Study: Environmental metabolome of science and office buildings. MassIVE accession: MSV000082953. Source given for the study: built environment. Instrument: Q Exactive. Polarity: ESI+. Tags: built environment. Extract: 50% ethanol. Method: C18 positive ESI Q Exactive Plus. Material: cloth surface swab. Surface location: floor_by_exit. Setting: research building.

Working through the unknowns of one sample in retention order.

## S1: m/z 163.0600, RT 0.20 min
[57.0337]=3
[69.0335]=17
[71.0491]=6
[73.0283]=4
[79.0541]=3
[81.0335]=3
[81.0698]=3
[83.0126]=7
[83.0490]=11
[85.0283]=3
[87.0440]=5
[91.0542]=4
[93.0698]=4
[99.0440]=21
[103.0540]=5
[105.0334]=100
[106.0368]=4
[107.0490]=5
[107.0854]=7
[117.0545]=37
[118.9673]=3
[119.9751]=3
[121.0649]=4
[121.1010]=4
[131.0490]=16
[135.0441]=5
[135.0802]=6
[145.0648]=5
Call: Ion formula C6H11O5+; adduct and structure open.

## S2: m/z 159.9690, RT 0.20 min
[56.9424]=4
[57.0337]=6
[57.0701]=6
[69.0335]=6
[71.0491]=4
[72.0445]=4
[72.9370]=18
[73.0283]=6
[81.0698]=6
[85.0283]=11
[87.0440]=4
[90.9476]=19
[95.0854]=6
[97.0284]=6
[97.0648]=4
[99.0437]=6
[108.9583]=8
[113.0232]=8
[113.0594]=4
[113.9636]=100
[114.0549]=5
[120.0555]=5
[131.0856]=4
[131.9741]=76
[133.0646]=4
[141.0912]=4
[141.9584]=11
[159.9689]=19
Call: Likely iron adduct ion: FeC3H6NO3+.

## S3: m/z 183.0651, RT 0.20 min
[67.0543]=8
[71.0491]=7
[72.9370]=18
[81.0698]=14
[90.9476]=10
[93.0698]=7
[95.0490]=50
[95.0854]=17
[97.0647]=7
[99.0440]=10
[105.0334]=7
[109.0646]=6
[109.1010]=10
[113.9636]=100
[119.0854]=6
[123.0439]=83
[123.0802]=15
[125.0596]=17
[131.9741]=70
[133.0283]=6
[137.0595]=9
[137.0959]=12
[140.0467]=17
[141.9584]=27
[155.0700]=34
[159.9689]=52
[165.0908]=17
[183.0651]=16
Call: Likely formula C9H10O4 ([M+H]+, ion C9H11O4+). Some main peaks are unassigned, so the spectrum may be mixed.

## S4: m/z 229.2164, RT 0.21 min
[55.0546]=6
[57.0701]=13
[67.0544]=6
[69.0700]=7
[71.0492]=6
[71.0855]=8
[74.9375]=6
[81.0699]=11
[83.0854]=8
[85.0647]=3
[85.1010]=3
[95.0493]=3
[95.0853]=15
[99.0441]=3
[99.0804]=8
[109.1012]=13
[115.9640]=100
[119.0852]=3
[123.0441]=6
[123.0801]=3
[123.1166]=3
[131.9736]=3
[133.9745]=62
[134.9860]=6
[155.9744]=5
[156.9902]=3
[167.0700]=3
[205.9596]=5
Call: Likely formula C14H28O2 ([M+H]+, ion C14H29O2+). Some main peaks are unassigned, so the spectrum may be mixed.

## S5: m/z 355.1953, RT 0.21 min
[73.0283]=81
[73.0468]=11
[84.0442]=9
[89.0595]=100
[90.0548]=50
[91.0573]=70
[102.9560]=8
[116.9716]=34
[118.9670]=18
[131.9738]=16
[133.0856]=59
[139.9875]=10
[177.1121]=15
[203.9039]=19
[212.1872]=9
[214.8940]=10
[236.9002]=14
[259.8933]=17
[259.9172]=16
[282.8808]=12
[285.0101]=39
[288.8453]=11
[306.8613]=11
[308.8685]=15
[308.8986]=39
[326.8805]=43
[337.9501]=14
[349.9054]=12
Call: Ion formula probably C15H31O9+. Some main peaks are unassigned, so the spectrum may be mixed.

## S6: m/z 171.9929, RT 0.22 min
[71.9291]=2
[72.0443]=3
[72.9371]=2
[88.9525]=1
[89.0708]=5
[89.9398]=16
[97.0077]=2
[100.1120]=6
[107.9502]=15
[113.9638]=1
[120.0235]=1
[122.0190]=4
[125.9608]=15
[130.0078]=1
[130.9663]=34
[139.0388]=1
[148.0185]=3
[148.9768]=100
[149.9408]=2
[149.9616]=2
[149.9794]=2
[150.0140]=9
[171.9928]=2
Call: Reads as inorganic or metal-containing ion.

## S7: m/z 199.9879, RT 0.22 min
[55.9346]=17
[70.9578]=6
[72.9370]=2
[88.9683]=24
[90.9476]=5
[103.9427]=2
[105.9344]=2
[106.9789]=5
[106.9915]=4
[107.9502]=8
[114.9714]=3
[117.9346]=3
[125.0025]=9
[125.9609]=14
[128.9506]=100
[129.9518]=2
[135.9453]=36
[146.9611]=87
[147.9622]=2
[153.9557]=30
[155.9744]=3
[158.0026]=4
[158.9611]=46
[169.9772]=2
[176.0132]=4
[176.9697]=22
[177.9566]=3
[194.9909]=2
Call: Reads as inorganic or metal-containing ion.

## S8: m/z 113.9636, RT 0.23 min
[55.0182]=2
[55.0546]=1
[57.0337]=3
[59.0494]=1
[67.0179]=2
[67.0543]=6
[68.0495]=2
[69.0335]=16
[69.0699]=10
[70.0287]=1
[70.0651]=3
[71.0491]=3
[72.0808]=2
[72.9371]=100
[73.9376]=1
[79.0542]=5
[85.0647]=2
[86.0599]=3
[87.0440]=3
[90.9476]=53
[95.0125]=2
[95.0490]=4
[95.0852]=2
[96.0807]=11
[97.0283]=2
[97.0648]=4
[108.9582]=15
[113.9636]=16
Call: Likely iron adduct ion: FeC2H4NO+.

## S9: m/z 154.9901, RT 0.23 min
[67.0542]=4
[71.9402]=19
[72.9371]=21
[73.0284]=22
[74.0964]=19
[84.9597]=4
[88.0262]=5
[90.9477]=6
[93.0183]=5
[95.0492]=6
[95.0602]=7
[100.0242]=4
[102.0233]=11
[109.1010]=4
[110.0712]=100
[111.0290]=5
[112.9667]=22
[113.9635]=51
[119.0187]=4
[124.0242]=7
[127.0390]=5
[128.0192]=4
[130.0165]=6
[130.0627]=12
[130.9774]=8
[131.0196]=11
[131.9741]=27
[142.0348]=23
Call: Likely iron adduct ion: FeC4H7N2O+. A better scan would help confirm this.

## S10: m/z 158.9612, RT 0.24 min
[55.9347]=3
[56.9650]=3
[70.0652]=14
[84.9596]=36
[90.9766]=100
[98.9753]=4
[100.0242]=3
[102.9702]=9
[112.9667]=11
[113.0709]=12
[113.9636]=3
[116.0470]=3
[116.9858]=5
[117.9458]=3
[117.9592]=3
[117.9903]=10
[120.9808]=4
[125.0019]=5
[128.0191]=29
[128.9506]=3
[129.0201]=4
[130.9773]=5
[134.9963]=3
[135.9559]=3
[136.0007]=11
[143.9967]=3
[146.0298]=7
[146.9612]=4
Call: Reads as inorganic or metal-containing ion.

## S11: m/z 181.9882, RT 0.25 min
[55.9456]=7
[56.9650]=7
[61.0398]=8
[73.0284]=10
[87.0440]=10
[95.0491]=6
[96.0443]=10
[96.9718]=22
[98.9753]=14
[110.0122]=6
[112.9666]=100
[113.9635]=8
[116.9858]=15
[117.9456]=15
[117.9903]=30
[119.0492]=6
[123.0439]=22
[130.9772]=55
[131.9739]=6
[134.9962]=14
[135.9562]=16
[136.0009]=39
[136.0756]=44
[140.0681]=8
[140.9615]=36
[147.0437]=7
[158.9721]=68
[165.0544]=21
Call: Reads as inorganic or metal-containing ion. A better scan would help confirm this.

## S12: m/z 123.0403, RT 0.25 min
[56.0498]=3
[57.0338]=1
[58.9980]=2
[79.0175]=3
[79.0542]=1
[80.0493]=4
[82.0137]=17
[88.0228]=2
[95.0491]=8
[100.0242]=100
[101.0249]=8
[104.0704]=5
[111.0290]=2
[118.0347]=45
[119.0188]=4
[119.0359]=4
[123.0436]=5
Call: Likely magnesium adduct ion: MgC4H7N2O+.

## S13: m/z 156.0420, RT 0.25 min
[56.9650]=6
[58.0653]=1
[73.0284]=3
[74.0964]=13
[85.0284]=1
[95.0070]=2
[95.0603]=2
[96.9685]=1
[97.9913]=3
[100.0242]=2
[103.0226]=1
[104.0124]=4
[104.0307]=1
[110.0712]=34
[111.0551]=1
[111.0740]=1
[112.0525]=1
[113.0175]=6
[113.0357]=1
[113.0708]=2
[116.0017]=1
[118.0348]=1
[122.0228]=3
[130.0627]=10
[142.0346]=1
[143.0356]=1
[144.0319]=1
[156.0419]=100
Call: Ion formula C5H11KNO2+; adduct and structure open. Another ion of the same compound would help confirm this.

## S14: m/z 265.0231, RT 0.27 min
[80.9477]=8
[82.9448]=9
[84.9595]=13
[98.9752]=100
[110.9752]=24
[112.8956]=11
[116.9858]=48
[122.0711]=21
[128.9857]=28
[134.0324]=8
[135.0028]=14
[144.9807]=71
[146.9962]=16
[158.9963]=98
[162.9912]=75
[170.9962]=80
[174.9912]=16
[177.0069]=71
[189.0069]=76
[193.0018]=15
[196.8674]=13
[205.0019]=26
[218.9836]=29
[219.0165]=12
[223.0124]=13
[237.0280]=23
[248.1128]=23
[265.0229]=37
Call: Likely calcium adduct ion: CaC7H13O8+.

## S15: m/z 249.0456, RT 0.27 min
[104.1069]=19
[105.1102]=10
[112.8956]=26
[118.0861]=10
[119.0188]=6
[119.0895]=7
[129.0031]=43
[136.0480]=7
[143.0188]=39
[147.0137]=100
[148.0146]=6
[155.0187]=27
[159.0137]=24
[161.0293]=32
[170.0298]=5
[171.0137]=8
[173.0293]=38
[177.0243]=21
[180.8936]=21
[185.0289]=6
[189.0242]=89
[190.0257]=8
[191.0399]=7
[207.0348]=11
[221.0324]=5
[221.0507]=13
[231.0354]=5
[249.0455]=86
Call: Losses from the precursor: CO to 221.0507, C2H2O to 207.0348, C2H4O2 to 189.0242.

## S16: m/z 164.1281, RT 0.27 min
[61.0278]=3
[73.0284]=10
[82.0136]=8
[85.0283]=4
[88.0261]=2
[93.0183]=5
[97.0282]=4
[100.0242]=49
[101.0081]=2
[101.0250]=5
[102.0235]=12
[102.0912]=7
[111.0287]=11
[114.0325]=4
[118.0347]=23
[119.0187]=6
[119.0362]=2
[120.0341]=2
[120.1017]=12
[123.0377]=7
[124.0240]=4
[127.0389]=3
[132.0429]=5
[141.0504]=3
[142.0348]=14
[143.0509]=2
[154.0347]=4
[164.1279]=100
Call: Ion formula probably C7H18NO3+.

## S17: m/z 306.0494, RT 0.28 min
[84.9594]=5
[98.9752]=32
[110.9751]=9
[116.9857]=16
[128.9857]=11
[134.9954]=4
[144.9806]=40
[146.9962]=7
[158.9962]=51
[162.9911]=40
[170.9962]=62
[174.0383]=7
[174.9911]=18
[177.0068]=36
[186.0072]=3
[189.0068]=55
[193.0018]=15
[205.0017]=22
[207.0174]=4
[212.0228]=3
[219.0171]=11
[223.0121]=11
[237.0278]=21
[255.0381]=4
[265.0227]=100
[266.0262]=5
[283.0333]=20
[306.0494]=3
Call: Reads as metal adduct ion.

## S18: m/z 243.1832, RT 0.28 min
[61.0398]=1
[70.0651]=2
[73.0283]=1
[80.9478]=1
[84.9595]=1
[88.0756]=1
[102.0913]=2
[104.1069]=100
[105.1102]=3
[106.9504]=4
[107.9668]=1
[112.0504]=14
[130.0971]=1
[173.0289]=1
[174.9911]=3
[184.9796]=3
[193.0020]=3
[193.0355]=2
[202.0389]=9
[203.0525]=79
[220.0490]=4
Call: By mass alone: 112.0504 C4H6N3O+, 104.1069 C5H14NO+. Often a marker: 104.1069 (choline); isomers are possible.

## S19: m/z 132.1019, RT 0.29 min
[69.0699]=4
[70.0651]=6 [C4H8N+]
[74.0236]=1
[86.0600]=2
[86.0963]=100 [C5H12N+]
[87.0552]=1
[87.0996]=5
[90.0548]=16 [C3H8NO2+]
[116.0704]=4 [C5H10NO2+]
[132.1017]=9 [precursor]
Call: Tentatively Leucine, CC(C)CC(N)C(=O)O or a related isomer (C6H13NO2, [M+H]+).
Possible structures for C6H13NO2 [M+H]+ (probability): Leucine, CC(C)CC(N)C(=O)O, p=55%; Isoleucine, CCC(C)C(N)C(=O)O, p=6%; none of these, p=39%
